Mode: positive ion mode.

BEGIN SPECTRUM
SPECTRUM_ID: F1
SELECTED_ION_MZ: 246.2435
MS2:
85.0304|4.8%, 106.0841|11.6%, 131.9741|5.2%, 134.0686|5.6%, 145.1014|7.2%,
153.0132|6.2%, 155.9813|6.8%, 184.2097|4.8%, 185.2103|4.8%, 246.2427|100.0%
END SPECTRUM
The ion is C14H32NO2+. This scan alone may not settle the call. RT = 234 s

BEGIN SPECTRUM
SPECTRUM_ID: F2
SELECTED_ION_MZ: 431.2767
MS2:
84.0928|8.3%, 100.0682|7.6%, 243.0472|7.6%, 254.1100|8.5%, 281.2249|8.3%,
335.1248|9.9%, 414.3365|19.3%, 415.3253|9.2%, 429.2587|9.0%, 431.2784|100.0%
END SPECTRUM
Tentative composition C24H40NaO5+. This scan alone may not settle the call. RT = 236 s

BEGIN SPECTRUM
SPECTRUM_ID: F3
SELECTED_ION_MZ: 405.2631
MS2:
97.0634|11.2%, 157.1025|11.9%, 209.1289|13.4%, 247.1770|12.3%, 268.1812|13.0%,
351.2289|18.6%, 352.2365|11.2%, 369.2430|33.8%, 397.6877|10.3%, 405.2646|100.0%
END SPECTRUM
Tentative composition C24H37O5+. RT = 244 s

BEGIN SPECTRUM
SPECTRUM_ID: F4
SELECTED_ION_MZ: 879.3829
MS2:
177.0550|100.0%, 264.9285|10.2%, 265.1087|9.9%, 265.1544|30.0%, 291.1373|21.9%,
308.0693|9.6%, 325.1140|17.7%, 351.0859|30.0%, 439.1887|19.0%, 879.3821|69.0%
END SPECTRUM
C48H55N4O12+; most likely C48H54N4O12 as [M+H]+. No structure assigned. This scan alone may not settle the call. Estimated probability 0.78. RT = 245 s.
Peak formulas, by exact mass: m/z 177.0550 C10H9O3+ | m/z 265.1544 C14H21N2O3+ | m/z 291.1373 C20H19O2+ | m/z 879.3821 C48H55N4O12+ (precursor)

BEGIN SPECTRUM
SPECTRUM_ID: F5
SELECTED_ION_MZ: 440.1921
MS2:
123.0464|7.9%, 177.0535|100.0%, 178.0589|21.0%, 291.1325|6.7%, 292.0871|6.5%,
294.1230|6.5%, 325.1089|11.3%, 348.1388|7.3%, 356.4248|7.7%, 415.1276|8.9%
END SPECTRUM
Tentative composition C21H30NO9+. Estimated probability 0.52. RT = 245 s.
Peak formulas, by exact mass: m/z 177.0535 C10H9O3+ | m/z 325.1089 C19H17O5+

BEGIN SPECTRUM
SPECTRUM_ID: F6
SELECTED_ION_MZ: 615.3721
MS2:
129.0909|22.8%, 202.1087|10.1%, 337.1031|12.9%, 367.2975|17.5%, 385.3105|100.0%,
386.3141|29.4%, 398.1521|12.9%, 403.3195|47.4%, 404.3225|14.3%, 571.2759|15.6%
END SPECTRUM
C32H55O11+; most likely C32H54O11 as [M+H]+. No structure assigned. Class: Steroids and steroid derivatives. Estimated probability 0.76. RT = 246 s.
Peak formulas, by exact mass: m/z 129.0909 C7H13O2+ | m/z 385.3105 C26H41O2+ | m/z 403.3195 C26H43O3+

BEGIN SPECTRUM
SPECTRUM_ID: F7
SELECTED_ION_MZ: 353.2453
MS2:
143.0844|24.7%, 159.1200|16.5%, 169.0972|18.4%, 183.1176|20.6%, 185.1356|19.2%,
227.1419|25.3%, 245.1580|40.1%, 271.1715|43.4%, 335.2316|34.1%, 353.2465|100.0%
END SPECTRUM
Tentative composition C24H33O2+. This scan alone may not settle the call. RT = 252 s

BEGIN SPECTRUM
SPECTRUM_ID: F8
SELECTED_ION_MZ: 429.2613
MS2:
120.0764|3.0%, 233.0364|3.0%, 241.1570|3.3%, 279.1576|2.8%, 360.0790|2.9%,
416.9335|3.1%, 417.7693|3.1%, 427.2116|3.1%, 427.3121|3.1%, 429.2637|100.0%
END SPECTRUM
Tentative composition C24H38NaO5+. This scan alone may not settle the call. RT = 253 s

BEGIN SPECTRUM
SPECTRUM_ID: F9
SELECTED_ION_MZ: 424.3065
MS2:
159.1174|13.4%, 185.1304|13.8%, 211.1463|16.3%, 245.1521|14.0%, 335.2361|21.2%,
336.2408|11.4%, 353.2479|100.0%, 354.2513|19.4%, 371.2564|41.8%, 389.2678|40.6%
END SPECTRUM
Likely 7-Ketodeoxycholic acid, CC(CCC(=O)O)C1CCC2C3C(=O)CC4CC(O)CCC4(C)C3CC(O)C12C or a close isomer (C24H38O5, [M+NH4]+). Class: Steroids and steroid derivatives. Estimated probability 0.79. RT = 253 s.
Chance of each structure for C24H38O5 [M+NH4]+: 7-Ketodeoxycholic acid, CC(CCC(=O)O)C1CCC2C3C(=O)CC4CC(O)CCC4(C)C3CC(O)C12C, p=44% | none of these, p=56%
Peak formulas, by exact mass: m/z 159.1174 C12H15+ | m/z 335.2361 C24H31O+ | m/z 353.2479 C24H33O2+ | m/z 371.2564 C24H35O3+ | m/z 389.2678 C24H37O4+

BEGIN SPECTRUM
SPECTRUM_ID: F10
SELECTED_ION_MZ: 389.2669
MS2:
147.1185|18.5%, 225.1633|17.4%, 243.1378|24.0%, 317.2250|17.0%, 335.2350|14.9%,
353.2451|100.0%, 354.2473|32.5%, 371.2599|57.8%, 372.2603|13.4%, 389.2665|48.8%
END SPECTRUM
Tentative composition C24H37O4+. Class: Steroids and steroid derivatives. Estimated probability 0.84. RT = 255 s.
Chance of each structure for C24H36O4 [M+H]+: 3,12-Diketocholanic acid, CC(CCC(=O)O)C1CCC2C3CCC4CC(=O)CCC4(C)C3CC(=O)C12C, p=20% | none of these, p=80%
Peak formulas, by exact mass: m/z 225.1633 C17H21+ | m/z 243.1378 C16H19O2+ | m/z 317.2250 C24H29+ | m/z 335.2350 C24H31O+ | m/z 353.2451 C24H33O2+ | m/z 371.2599 C24H35O3+ | m/z 389.2665 C24H37O4+ (precursor)

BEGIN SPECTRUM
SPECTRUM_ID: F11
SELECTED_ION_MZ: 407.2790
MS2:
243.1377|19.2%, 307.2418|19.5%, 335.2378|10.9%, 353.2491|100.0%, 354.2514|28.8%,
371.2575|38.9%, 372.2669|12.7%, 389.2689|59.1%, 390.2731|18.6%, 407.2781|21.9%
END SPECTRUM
Tentatively 3-alpha-7-beta-12-keto, CC(CCC(=O)O)C1CCC2C3C(O)CC4CC(O)CCC4(C)C3CC(=O)C12C (C24H38O5, [M+H]+). Class: Steroids and steroid derivatives. Estimated probability 0.57. RT = 255 s.
Chance of each structure for C24H38O5 [M+H]+: 3-alpha-7-beta-12-keto, CC(CCC(=O)O)C1CCC2C3C(O)CC4CC(O)CCC4(C)C3CC(=O)C12C, p=57% | 3alpha,12beta-Dihydroxy-11-oxo-5beta-cholan-24-oic Acid, CC(CCC(=O)O)C1CCC2C3CCC4CC(O)CCC4(C)C3C(=O)C(O)C12C, p=5% | CC(CCC(=O)O)C1CC(=O)C2C3CCC4CC(O)CCC4(C)C3CC(O)C12C, p=4% | none of these, p=34%
Peak formulas, by exact mass: m/z 307.2418 C23H31+ | m/z 335.2378 C24H31O+ | m/z 353.2491 C24H33O2+ | m/z 371.2575 C24H35O3+ | m/z 389.2689 C24H37O4+ | m/z 407.2781 C24H39O5+ (precursor)

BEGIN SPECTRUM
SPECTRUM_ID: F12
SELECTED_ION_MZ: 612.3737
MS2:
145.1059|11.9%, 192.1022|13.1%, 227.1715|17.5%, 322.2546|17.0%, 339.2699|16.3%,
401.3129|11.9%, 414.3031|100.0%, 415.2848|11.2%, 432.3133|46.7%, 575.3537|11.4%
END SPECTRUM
Tentative composition C32H54NO10+. Estimated probability 0.76. RT = 256 s.
Chance of each structure: CC(CCC(=O)NCC(=O)O)C1CCC2C3CCC4CC(OC5OC(CO)C(O)C(O)C5O)CCC4(C)C3CC(O)C12C as [M+H]+, p=23% | CC(CCC(=O)OCOC(=O)OC1CCC2(C)C(CCC3C2CC(O)C2(C)C(C(C)CCC(=O)O)CCC32)C1)C(=O)O as [M+NH4]+, p=3% | CC(CCC(=O)NCC(=O)O)C1CCC2C3C(O)CC4CC(OC5OC(CO)C(O)C(O)C5O)CCC4(C)C3CCC12C as [M+H]+ (in silico), p=3% | none of these, p=71%
Peak formulas, by exact mass: m/z 192.1022 C11H14NO2+ | m/z 322.2546 C23H32N+ | m/z 339.2699 C24H35O+ | m/z 414.3031 C26H40NO3+ | m/z 415.2848 C26H39O4+ | m/z 432.3133 C26H42NO4+

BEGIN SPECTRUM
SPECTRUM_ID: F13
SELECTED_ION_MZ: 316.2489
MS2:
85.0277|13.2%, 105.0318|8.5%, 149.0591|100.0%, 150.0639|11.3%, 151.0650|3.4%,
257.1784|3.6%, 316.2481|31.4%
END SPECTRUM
The ion is C17H34NO4+. Class: Fatty Acyls. This scan alone may not settle the call. Estimated probability 0.97. RT = 258 s.
Peak formulas, by exact mass: m/z 85.0277 C4H5O2+ | m/z 149.0591 C9H9O2+ | m/z 316.2481 C17H34NO4+ (precursor)

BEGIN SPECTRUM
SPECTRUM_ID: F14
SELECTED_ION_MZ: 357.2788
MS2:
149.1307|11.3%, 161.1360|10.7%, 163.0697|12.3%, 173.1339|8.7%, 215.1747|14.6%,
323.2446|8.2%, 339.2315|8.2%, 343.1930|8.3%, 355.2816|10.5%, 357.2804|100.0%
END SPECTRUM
The ion is C24H37O2+. This scan alone may not settle the call. RT = 261 s

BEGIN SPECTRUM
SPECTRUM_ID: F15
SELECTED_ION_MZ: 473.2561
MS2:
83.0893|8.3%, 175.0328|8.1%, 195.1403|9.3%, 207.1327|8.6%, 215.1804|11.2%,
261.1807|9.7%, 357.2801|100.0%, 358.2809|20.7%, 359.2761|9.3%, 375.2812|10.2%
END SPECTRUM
[M+H]+ of C24H40O7S; a weak lead is Ursodeoxycholic acid 3-sulfate, CC(CCC(=O)O)C1CCC2C3C(O)CC4CC(OS(=O)(=O)O)CCC4(C)C3CCC12C or something close to it. Class: Steroids and steroid derivatives. Estimated probability 0.56. RT = 262 s.
Chance of each structure for C24H40O7S [M+H]+: Ursodeoxycholic acid 3-sulfate, CC(CCC(=O)O)C1CCC2C3C(O)CC4CC(OS(=O)(=O)O)CCC4(C)C3CCC12C, p=8% | Chenodeoxycholic acid sulfate, CC(CCC(=O)O)C1CCC2C3C(OS(=O)(=O)O)CC4CC(O)CCC4(C)C3CCC12C, p=4% | none of these, p=88%
Peak formulas, by exact mass: m/z 215.1804 C16H23+ | m/z 357.2801 C21H41O2S+

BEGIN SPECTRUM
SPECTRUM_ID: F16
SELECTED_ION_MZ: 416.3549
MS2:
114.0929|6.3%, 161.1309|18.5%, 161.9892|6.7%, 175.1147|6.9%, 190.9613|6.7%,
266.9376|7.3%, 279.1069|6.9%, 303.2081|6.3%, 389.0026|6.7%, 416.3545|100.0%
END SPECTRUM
Tentative composition C27H46NO2+. This scan alone may not settle the call. RT = 264 s

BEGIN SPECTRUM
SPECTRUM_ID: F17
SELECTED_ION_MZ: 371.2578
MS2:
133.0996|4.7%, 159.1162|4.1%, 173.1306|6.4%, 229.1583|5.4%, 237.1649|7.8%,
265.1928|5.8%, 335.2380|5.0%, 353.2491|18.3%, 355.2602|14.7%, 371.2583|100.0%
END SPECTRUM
The ion is C24H35O3+. RT = 270 s

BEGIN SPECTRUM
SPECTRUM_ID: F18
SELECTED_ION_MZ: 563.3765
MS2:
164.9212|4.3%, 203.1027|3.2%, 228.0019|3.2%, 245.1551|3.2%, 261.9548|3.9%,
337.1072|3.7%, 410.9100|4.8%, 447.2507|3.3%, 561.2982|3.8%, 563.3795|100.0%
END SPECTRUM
Tentative composition C27H56NaO10+. This ion alone may not settle the call. RT = 275 s

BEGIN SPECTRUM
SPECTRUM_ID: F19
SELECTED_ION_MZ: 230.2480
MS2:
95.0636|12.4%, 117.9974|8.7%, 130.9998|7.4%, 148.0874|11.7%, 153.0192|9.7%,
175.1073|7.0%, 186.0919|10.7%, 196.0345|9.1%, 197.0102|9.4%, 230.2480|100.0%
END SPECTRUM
Tentative composition C14H32NO+. RT = 277 s

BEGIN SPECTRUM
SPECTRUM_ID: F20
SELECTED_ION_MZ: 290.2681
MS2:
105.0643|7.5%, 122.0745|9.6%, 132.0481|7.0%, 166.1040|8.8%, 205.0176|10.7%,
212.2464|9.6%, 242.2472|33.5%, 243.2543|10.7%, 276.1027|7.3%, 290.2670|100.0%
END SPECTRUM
Tentative composition C16H36NO3+. This scan alone may not settle the call. RT = 280 s

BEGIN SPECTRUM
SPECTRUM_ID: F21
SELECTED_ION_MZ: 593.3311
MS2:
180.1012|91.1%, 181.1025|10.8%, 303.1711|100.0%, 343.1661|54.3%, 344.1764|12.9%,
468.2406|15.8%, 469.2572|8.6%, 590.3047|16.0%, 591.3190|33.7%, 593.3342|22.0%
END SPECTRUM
C33H45N4O6+; most likely C33H44N4O6 as [M+H]+. No structure assigned. This scan alone may not settle the call. Estimated probability 0.81. RT = 282 s.
Chance of each structure for C33H44N4O6 [M+H]+: Urobilinogen, CCC1=C(C)C(Cc2[nH]c(Cc3[nH]c(CC4NC(=O)C(C)=C4CC)c(C)c3CCC(=O)O)c(CCC(=O)O)c2C)NC1=O, p=37% | CCC1=C(C)C(Cc2[nH]c(Cc3[nH]c(CC4NC(=O)C(CC)=C4C)c(C)c3CCC(=O)O)c(CCC(=O)O)c2C)NC1=O, p=3% | none of these, p=60%
Peak formulas, by exact mass: m/z 180.1012 C10H14NO2+ | m/z 303.1711 C17H23N2O3+ | m/z 343.1661 C19H23N2O4+ | m/z 344.1764 C22H22N3O+ | m/z 468.2406 C27H34NO6+ | m/z 469.2572 C28H37O6+ | m/z 593.3342 C33H45N4O6+ (precursor)

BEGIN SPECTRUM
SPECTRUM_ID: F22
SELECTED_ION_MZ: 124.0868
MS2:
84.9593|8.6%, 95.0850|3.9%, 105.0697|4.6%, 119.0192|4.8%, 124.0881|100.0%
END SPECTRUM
Tentative composition C6H10N3+. RT = 283 s

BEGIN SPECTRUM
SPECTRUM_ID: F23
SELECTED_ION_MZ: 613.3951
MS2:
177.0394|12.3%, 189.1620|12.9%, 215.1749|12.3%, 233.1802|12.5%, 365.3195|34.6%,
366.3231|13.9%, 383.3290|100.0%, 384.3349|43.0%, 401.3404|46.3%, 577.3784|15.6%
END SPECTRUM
[M+H]+ of C33H56O10; a weak lead is cholestane-3,7,12,25-tetrol-3-glucuronide, CC(CCCC(C)(C)O)C1CCC2C3C(O)CC4CC(OC5OC(C(=O)O)C(O)C(O)C5O)CCC4(C)C3CC(O)C12C or something close to it. Class: Steroids and steroid derivatives. Estimated probability 0.50. RT = 289 s.
Chance of each structure for C33H56O10 [M+H]+: cholestane-3,7,12,25-tetrol-3-glucuronide, CC(CCCC(C)(C)O)C1CCC2C3C(O)CC4CC(OC5OC(C(=O)O)C(O)C(O)C5O)CCC4(C)C3CC(O)C12C, p=23% | none of these, p=77%
Peak formulas, by exact mass: m/z 177.0394 C6H9O6+ | m/z 383.3290 C27H43O+ | m/z 401.3404 C27H45O2+ | m/z 577.3784 C33H53O8+

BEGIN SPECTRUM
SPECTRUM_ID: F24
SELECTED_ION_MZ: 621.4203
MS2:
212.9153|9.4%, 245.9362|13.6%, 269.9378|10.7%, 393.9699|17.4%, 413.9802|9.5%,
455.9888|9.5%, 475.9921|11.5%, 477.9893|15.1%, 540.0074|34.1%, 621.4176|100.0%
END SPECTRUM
The ion is C30H62NaO11+. This ion alone may not settle the call. Much of the strong signal is not assigned to this ion. RT = 290 s

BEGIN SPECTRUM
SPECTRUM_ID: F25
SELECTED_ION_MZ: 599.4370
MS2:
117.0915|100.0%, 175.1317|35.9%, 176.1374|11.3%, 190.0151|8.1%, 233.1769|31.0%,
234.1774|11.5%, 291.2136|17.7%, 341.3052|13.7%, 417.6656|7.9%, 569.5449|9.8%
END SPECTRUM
Tentatively PPG (10), CC(O)COC(C)COC(C)COC(C)COC(C)COC(C)COC(C)COC(C)COC(C)COC(C)CO (C30H62O11, [M+H]+). Class: Organooxygen compounds. Estimated probability 0.67. RT = 292 s.
Chance of each structure for C30H62O11 [M+H]+: PPG (10), CC(O)COC(C)COC(C)COC(C)COC(C)COC(C)COC(C)COC(C)COC(C)COC(C)CO, p=67% | CC(O)COC(C)COC(C)COC(C)COC(C)COCC(C)OCC(C)OCC(C)OCC(C)OCC(C)O, p=18% | none of these, p=15%
Peak formulas, by exact mass: m/z 117.0915 C6H13O2+ | m/z 175.1317 C9H19O3+

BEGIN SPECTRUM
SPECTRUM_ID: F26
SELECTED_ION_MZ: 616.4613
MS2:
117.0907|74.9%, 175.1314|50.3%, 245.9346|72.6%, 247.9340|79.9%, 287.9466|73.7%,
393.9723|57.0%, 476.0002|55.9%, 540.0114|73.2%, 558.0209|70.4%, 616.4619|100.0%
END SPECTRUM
Tentative composition C30H66NO11+. This scan alone may not settle the call. Much of the strong signal is not assigned to this ion. RT = 292 s

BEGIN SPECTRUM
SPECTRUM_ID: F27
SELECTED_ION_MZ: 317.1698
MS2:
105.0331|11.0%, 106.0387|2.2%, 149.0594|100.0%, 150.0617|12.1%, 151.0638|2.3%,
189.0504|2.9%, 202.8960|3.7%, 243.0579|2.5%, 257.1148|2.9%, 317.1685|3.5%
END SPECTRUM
Tentative composition C17H26NaO4+. This scan alone may not settle the call. Estimated probability 0.71. RT = 298 s.
Peak formulas, by exact mass: m/z 105.0331 C7H5O+ | m/z 149.0594 C9H9O2+

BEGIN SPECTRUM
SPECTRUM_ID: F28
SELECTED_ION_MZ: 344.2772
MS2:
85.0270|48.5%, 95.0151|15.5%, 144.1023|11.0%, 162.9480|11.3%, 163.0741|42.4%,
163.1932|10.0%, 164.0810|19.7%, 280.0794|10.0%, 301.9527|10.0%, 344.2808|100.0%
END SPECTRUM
Tentative composition C19H38NO4+. This scan alone may not settle the call. RT = 305 s

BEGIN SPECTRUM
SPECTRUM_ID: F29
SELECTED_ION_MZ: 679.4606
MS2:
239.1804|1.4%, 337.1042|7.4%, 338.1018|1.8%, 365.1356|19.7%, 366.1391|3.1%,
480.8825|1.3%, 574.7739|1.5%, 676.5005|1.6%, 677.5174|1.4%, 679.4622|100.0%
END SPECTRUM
Tentative composition C33H68NaO12+. This ion alone may not settle the call. RT = 308 s

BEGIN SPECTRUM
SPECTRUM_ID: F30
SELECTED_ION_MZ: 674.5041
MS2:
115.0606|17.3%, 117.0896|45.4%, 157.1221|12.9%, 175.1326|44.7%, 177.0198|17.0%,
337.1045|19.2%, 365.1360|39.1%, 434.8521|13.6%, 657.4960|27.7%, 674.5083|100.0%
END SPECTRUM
Tentative composition C33H72NO12+. This scan alone may not settle the call. RT = 308 s

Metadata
Organism or sample type: Homo sapiens
Mass spectrometer: impact
Clinical group: healthy
Extract: ethanol-water (9:1)
Method: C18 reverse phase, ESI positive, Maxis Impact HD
Material: feces
Time: day 6
Title: Malawi Legume Study
